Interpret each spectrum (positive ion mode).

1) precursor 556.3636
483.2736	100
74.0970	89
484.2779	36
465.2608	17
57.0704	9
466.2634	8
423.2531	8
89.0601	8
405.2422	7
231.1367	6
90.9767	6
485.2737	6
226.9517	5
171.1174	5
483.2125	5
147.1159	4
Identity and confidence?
Low-mass fragments fit 89.0601 C4H9O2+, 74.0970 C4H12N+, 57.0704 C4H9+. Formula: undetermined. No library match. Elutes at 8.7 min.

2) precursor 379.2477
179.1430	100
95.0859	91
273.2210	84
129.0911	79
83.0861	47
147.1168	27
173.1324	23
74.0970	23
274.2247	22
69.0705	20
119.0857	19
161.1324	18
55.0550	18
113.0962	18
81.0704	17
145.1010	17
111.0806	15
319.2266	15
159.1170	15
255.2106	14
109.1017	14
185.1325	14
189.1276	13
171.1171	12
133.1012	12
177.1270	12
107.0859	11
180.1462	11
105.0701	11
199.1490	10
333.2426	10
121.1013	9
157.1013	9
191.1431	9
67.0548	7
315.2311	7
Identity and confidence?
Likely formula C22H34O5 ([M+H]+, ion C22H35O5+). (p = 0.83). Elutes at 8.7 min.
Peak assignments: 55.0550 = C4H7+ | 67.0548 = C5H7+ | 69.0705 = C5H9+ | 81.0704 = C6H9+ | 83.0861 = C6H11+ | 95.0859 = C7H11+ | 105.0701 = C8H9+ | 107.0859 = C8H11+ | 109.1017 = C8H13+ | 111.0806 = C7H11O+ | 113.0962 = C7H13O+ | 119.0857 = C9H11+ | 121.1013 = C9H13+ | 129.0911 = C7H13O2+ | 133.1012 = C10H13+ | 145.1010 = C11H13+ | 147.1168 = C11H15+ | 157.1013 = C12H13+ | 159.1170 = C12H15+ | 161.1324 = C12H17+ | 171.1171 = C13H15+ | 173.1324 = C13H17+ | 177.1270 = C12H17O+ | 179.1430 = C12H19O+ | 185.1325 = C14H17+ | 189.1276 = C13H17O+ | 191.1431 = C13H19O+ | 199.1490 = C15H19+ | 255.2106 = C19H27+ | 273.2210 = C19H29O+ | 319.2266 = C20H31O3+ (loss of C2H4O2) | 333.2426 = C21H33O3+ (loss of CH2O2)

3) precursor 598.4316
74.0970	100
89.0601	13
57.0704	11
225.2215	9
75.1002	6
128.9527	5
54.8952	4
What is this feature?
Ranked ion formulas (unconfirmed): C33H60NO8+ (74% of fragment height). If C33H60NO8+: peaks explained: 225.2215 C15H29O+, 74.0970 C4H12N+, 57.0704 C4H9+. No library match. Elutes at 8.5 min.

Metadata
Source given for the study: environmental samples
Acquired on: Q Exactive HF
Preparation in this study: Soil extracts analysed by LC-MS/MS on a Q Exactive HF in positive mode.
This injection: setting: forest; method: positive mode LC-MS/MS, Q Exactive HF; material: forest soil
Data set: Tuebingen Forest Soil Meta-Metabolome
